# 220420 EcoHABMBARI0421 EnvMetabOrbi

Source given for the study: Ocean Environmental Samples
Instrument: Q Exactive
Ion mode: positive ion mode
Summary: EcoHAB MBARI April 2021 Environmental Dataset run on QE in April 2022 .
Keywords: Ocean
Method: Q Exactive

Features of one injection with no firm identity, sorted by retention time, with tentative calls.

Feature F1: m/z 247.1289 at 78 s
118.0863[1.00](C5H12NO2+) 84.0446[0.45](C4H6NO+) 184.0968[0.40](C9H14NO3+ (CH5NO2 lost)) 230.1019[0.27](C10H16NO5+ (NH3 lost)) 130.0499[0.23](C5H8NO3+) 247.1282[0.14](C10H19N2O5+ precursor) 107.0490[0.10](C7H7O+) 156.1019[0.09](C8H14NO2+ (C2H5NO3 lost)) 202.1071[0.07](C9H16NO4+ (CH3NO lost)) 229.0970[0.07] 201.0522[0.06] 81.0699[0.05](C6H9+) 229.0617[0.05] 79.0545[0.05](C6H7+) 135.0441[0.04] 109.0651[0.04] 229.1171[0.04] 111.0443[0.03]
Interpretation: Tentatively gamma-glutamylvaline, CC(C)C(NC(=O)CCC(N)C(=O)O)C(=O)O (C10H18N2O5, [M+H]+). Likely class: Carboxylic acids and derivatives.
Candidates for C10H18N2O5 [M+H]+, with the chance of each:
  0.69 gamma-glutamylvaline, CC(C)C(NC(=O)CCC(N)C(=O)O)C(=O)O
  0.08 2-amino-5-[[(1S)-1-carboxybutyl]amino]-5-oxopentanoic acid, CCCC(NC(=O)CCC(N)C(=O)O)C(=O)O
  0.23 none of these

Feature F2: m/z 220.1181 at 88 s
90.0551[1.00](C3H8NO2+) 202.1074[0.50](C9H16NO4+ (H2O lost)) 205.1590[0.41] 184.0971[0.38](C9H14NO3+ (2 H2O lost)) 220.1157[0.34](C9H18NO5+ precursor) 170.0813[0.19](C8H12NO3+ (CH6O2 lost)) 124.0759[0.19](C7H10NO+ (C2H8O4 lost)) 116.0342[0.18](C4H6NO3+ (piece *C(=O)NCCC(=O)O)) 128.0706[0.17](C6H10NO2+ (C3H8O3 lost)) 142.0864[0.15](C7H12NO2+ (C2H6O3 lost)) 202.1237[0.12] 98.0236[0.11](C4H4NO2+) 111.0443[0.11](C6H7O2+) 85.0650[0.11](C5H9O+) 110.0598[0.11](C6H8NO+) 126.0548[0.11](C6H8NO2+ (C3H10O3 lost)) 188.0919[0.10](C8H14NO4+ (CH4O lost)) 113.0599[0.09](C6H9O2+)
Interpretation: Likely pantothenic acid, CC(C)(CO)C(O)C(=O)NCCC(=O)O (C9H17NO5, [M+H]+).
Candidates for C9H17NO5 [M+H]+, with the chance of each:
  0.77 pantothenic acid, CC(C)(CO)C(O)C(=O)NCCC(=O)O
  0.08 2-[(2,4-dihydroxy-3,3-dimethylbutanoyl)amino]propanoic acid, CC(NC(=O)C(O)C(C)(C)CO)C(=O)O
  0.15 none of these

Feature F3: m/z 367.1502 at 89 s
367.1508[1.00](C17H23N2O7+ precursor) 230.0816[0.66](C13H12NO3+) 349.1024[0.49] 229.0976[0.48](C13H13N2O2+) 120.0809[0.47](C8H10N+) 349.1400[0.38](C17H21N2O6+ (H2O lost)) 247.1073[0.38](C13H15N2O3+) 144.0808[0.33](C10H10N+) 350.1287[0.31] 166.0865[0.26](C9H12NO2+) 188.0700[0.25](C11H10NO2+) 156.0812[0.21](C11H10N+) 202.0876[0.21] 321.1082[0.19](C15H17N2O6+ (C2H6O lost)) 332.1154[0.18] 258.1130[0.17](C15H16NO3+) 184.0752[0.17](C12H10NO+) 331.0912[0.16]
Interpretation: Tentatively Tryptophan 2-C-mannoside, NC(Cc1c(C2OC(CO)C(O)C(O)C2O)[nH]c2ccccc12)C(=O)O (C17H22N2O7, [M+H]+).
Candidates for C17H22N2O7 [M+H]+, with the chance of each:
  0.57 Tryptophan 2-C-mannoside, NC(Cc1c(C2OC(CO)C(O)C(O)C2O)[nH]c2ccccc12)C(=O)O
  0.10 O=C(O)C1Cc2c([nH]c3ccccc23)C(C(O)C(O)C(O)C(O)CO)N1
  0.06 1-beta-D-Glucopyranosyl-L-tryptophan, NC(Cc1cn(C2OC(CO)C(O)C(O)C2O)c2ccccc12)C(=O)O
  0.27 none of these

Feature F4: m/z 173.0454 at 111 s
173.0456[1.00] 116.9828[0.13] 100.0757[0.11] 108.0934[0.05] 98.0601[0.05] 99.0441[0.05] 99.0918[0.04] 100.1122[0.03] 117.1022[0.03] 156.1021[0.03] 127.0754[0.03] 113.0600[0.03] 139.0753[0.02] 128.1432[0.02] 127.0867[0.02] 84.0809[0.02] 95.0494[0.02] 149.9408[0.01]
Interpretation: Losses from the precursor: C4H8 to 116.9828, C2H2O3 to 99.0441. Small ions: 113.0600 C6H9O2+, 99.0441 C5H7O2+, 95.0494 C6H7O+.

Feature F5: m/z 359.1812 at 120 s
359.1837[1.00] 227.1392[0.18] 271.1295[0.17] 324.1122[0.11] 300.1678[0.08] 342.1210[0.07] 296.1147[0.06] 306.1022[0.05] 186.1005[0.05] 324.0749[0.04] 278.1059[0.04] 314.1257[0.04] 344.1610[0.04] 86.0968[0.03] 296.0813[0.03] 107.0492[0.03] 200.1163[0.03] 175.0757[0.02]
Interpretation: Losses from the precursor: C5H8O4 to 227.1392. Small ions: 107.0492 C7H7O+, 86.0968 C5H12N+.

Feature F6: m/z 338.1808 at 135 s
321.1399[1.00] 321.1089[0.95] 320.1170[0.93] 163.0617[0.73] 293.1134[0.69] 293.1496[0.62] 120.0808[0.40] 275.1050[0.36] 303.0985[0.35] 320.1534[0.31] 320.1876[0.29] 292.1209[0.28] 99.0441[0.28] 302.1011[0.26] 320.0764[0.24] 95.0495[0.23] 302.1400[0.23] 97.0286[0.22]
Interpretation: Small ions: 120.0808 C8H10N+, 99.0441 C5H7O2+, 97.0286 C5H5O2+, 95.0495 C6H7O+.

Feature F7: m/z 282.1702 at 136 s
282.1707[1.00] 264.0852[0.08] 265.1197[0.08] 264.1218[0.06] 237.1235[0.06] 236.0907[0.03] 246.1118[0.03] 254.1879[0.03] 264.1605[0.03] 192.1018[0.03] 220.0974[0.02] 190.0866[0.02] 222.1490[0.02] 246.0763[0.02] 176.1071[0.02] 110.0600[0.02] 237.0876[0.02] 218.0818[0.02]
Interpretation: Tentative composition C15H24NO4+.

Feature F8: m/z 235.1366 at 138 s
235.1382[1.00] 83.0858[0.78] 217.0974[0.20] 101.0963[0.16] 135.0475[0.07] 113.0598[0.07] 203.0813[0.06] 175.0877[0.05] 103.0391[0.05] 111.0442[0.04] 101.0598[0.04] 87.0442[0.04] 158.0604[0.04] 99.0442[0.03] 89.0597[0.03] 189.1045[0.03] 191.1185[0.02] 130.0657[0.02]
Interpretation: Small ions: 103.0391 C4H7O3+, 101.0963 C6H13O+, 101.0598 C5H9O2+, 83.0858 C6H11+. Formula candidates: C11H23O3S+ (66% of fragment height).

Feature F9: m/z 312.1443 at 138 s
312.1449[1.00](C15H22NO6+ precursor) 295.1286[0.35] 266.1392[0.30](C14H20NO4+ (CH2O2 lost)) 203.1069[0.30](C13H15O2+) 294.1347[0.25](C15H20NO5+ (H2O lost)) 175.1118[0.21](C12H15O+) 294.0977[0.20] 248.1279[0.15](C14H18NO3+ (CH2O2 + H2O lost)) 267.1345[0.13] 95.0857[0.12](C7H11+) 193.1228[0.11](C12H17O2+) 230.1170[0.11](C14H16NO2+ (CH6O4 lost)) 161.0960[0.10](C11H13O+) 266.1031[0.09](C13H16NO5+ (C2H6O lost)) 277.1118[0.09] 276.0836[0.09] 248.0905[0.09] 250.1046[0.08]
Interpretation: Tentatively Domoic acid, CC(=CC=CC(C)C(=O)O)C1CNC(C(=O)O)C1CC(=O)O (C15H21NO6, [M+H]+).
Candidates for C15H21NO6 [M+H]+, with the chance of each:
  0.56 Domoic acid, CC(=CC=CC(C)C(=O)O)C1CNC(C(=O)O)C1CC(=O)O
  0.44 none of these

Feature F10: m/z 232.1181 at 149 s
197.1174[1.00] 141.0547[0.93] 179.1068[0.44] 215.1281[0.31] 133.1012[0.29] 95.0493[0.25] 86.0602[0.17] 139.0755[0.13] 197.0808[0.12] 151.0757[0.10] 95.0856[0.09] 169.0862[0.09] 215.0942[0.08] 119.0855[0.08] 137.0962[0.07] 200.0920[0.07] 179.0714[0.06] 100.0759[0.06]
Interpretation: Likely formula C10H17NO5 ([M+H]+, ion C10H18NO5+).

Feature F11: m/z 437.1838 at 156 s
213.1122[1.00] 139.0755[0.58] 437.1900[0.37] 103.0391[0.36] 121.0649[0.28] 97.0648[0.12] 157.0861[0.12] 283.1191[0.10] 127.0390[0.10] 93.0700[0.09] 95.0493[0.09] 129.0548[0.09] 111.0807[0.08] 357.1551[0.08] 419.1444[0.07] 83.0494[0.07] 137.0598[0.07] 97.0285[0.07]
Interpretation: Small ions: 157.0861 C8H13O3+, 139.0755 C8H11O2+, 137.0598 C8H9O2+, 129.0548 C6H9O3+, 127.0390 C6H7O3+, 121.0649 C8H9O+, 111.0807 C7H11O+, 103.0391 C4H7O3+, 97.0648 C6H9O+, 97.0285 C5H5O2+, 95.0493 C6H7O+, 93.0700 C7H9+, 83.0494 C5H7O+. Formula candidates: C19H33O9S+ (92% of fragment height).

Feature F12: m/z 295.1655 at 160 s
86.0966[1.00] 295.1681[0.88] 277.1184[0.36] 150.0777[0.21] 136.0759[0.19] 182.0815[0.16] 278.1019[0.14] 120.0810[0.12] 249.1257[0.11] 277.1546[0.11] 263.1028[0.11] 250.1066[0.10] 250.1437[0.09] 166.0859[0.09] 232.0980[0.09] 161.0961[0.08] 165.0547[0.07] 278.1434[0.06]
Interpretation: Losses from the precursor: H2O to 277.1546, C2H7N to 250.1066. Small ions: 150.0777 C6H8N5+, 136.0759 C8H10NO+, 120.0810 C8H10N+, 86.0966 C5H12N+.

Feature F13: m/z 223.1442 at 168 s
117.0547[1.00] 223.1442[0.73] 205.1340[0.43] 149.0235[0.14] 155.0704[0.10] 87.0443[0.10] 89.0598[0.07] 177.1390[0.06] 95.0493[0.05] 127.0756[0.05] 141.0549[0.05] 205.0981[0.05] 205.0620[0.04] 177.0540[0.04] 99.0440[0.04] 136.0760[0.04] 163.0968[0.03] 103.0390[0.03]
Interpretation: Tentative composition C12H19N2O2+.

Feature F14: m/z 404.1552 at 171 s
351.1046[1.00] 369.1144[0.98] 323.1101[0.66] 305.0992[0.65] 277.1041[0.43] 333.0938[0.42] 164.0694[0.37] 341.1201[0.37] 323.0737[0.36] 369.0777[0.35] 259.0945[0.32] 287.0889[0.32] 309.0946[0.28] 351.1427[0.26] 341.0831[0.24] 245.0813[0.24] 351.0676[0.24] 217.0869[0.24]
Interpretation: Tentative composition C17H26NO10+. Another ion of the same compound would help confirm this.

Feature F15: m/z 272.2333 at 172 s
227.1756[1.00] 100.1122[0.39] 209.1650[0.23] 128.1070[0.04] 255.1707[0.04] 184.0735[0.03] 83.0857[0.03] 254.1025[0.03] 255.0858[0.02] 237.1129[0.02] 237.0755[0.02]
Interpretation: Losses from the precursor: C2H7N to 227.1756. Small ions: 100.1122 C6H14N+. Formula candidates: C14H30N3O2+ (54% of fragment height).

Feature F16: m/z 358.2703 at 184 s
358.2704[1.00](C18H36N3O4+ precursor) 114.0915[0.40](C6H12NO+) 100.1122[0.35](C6H14N+) 103.0391[0.30](C4H7O3+) 89.0598[0.18] 133.0860[0.15] 209.1651[0.14](C12H21N2O+) 87.0443[0.09](C4H7O2+) 323.1132[0.07] 341.1807[0.07] 227.1757[0.06](C12H23N2O2+) 340.2598[0.05](C18H34N3O3+ (H2O lost)) 305.1021[0.05] 341.1249[0.05] 277.1073[0.04] 131.0704[0.04](C6H11O3+) 147.0653[0.04](C6H11O4+) 322.2496[0.03](C18H32N3O2+ (2 H2O lost))
Interpretation: Tentatively 6-[6-(6-aminohexanoylamino)hexanoylamino]hexanoic acid, NCCCCCC(=O)NCCCCCC(=O)NCCCCCC(=O)O or a related isomer (C18H35N3O4, [M+H]+).
Candidates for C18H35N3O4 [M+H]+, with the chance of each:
  0.27 6-[6-(6-aminohexanoylamino)hexanoylamino]hexanoic acid, NCCCCCC(=O)NCCCCCC(=O)NCCCCCC(=O)O
  0.73 none of these

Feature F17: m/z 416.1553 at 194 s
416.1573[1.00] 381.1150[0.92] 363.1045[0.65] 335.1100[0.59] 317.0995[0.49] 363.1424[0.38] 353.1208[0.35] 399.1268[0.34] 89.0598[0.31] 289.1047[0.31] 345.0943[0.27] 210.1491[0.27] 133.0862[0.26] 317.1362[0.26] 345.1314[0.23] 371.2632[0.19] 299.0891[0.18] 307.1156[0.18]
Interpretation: Composition C18H26NO10+; not identified further. A better scan would help confirm this.

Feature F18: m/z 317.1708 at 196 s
182.1178[1.00](C10H16NO2+) 100.0394[0.80](C4H6NO2+) 299.1609[0.71](C14H23N2O5+ (H2O lost)) 281.1500[0.58](C14H21N2O4+ (2 H2O lost)) 83.0858[0.25](C6H11+) 199.1443[0.22](C10H19N2O2+) 100.1122[0.20](C6H14N+) 200.1285[0.18](C10H18NO3+ (piece *CCCCCCNC(=O)CCC(=O)O)) 217.1549[0.10](C10H21N2O3+ (piece *NCCCCCCNC(=O)CCC(=O)O)) 299.1037[0.08] 117.1386[0.06](C6H17N2+) 137.0601[0.03] 282.1031[0.03] 300.1132[0.03] 95.0492[0.03] 112.0394[0.03] 254.1058[0.03] 101.0234[0.02]
Interpretation: Likely O=C(O)CCC(=O)NCCCCCCNC(=O)CCC(=O)O (C14H24N2O6, [M+H]+). Likely class: Carboxylic acids and derivatives.
Candidates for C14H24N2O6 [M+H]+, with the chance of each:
  0.71 O=C(O)CCC(=O)NCCCCCCNC(=O)CCC(=O)O
  0.29 none of these

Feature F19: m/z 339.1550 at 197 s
103.0391[1.00](C4H7O3+) 89.0599[0.57](C4H9O2+) 324.1093[0.51] 323.1198[0.48] 324.1475[0.42] 133.0860[0.41](C6H13O3+) 87.0442[0.30](C4H7O2+) 278.1032[0.27](C14H16NO5+ (C2H7NO lost)) 259.0963[0.25](C15H15O4+ (CH8N2O2 lost)) 306.0999[0.24] 305.1045[0.23] 231.1004[0.21] 277.1086[0.20] 217.0859[0.19](C13H13O3+) 306.1342[0.19] 203.1061[0.19](C13H15O2+) 295.1268[0.18] 189.0915[0.18](C12H13O2+)
Interpretation: Composition C16H23N2O6+; not identified further. A better scan would help confirm this.

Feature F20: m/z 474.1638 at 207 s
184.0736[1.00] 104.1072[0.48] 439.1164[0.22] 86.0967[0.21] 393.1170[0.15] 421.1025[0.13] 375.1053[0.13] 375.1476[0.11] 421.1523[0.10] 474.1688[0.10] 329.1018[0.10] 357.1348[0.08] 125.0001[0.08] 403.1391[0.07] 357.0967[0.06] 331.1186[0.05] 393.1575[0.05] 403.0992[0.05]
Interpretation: Small ions: 104.1072 C5H14NO+, 86.0967 C5H12N+. Formula candidates: C24H25N3NaO6+ (77% of fragment height).

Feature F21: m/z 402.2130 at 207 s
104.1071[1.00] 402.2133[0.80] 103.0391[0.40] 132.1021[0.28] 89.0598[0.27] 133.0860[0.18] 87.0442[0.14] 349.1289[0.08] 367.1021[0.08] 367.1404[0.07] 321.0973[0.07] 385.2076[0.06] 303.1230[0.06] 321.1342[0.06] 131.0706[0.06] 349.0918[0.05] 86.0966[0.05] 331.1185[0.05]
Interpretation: Small ions: 133.0860 C6H13O3+, 132.1021 C6H14NO2+, 131.0706 C6H11O3+, 104.1071 C5H14NO+, 103.0391 C4H7O3+, 89.0598 C4H9O2+, 87.0442 C4H7O2+, 86.0966 C5H12N+. Formula candidates: C19H32NO8+ (71% of fragment height).

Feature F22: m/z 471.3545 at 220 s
471.3545[1.00](C24H47N4O5+ precursor) 100.1122[0.32](C6H14N+) 210.1490[0.24](C12H20NO2+) 209.1650[0.17](C12H21N2O+) 453.3443[0.09](C24H45N4O4+ (H2O lost)) 182.1542[0.05](C11H20NO+) 227.1753[0.05](C12H23N2O2+) 245.1862[0.04](C12H25N2O3+) 228.1600[0.04](C12H22NO3+) 184.0733[0.04](C9H12O4+•) 128.0707[0.03](C6H10NO2+) 343.3073[0.03](C18H39N4O2+) 337.2133[0.02] 435.3330[0.02](C24H43N4O3+ (2 H2O lost)) 83.0856[0.02](C6H11+) 326.2807[0.02](C18H36N3O2+) 111.0441[0.02](C6H7O2+) 139.0865[0.02](C7H11N2O+)
Interpretation: Tentatively NCCCCCCNC(=O)CCCCC(=O)NCCCCCCNC(=O)CCCCC(=O)O or a related isomer (C24H46N4O5, [M+H]+).
Candidates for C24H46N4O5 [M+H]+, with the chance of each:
  0.40 NCCCCCCNC(=O)CCCCC(=O)NCCCCCCNC(=O)CCCCC(=O)O
  0.60 none of these

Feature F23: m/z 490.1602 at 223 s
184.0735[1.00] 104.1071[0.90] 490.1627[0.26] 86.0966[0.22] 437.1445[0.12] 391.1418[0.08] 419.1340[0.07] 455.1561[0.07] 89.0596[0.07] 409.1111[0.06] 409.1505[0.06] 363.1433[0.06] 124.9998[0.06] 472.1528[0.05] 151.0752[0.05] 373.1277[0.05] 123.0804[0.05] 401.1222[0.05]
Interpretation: Small ions: 123.0804 C8H11O+, 104.1071 C5H14NO+, 89.0596 C4H9O2+, 86.0966 C5H12N+. Formula candidates: C22H30NNaO8P+ (88% of fragment height).

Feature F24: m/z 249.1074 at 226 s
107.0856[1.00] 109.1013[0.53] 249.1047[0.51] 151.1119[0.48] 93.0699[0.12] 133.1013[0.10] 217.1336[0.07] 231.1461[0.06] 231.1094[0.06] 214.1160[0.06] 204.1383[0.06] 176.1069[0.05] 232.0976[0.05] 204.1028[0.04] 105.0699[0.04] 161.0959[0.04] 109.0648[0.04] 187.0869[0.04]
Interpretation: Small ions: 133.1013 C10H13+, 109.1013 C8H13+, 107.0856 C8H11+, 93.0699 C7H9+.

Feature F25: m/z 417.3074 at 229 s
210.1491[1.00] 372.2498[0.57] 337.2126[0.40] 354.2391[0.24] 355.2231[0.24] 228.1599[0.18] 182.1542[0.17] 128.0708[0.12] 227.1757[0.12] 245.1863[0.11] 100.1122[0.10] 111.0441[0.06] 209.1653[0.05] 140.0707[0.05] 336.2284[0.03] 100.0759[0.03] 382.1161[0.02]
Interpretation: Losses from the precursor: C2H7N to 372.2498. Small ions: 128.0708 C6H10NO2+, 111.0441 C6H7O2+, 100.1122 C6H14N+. Formula candidates: C20H41N4O5+ (80% of fragment height).
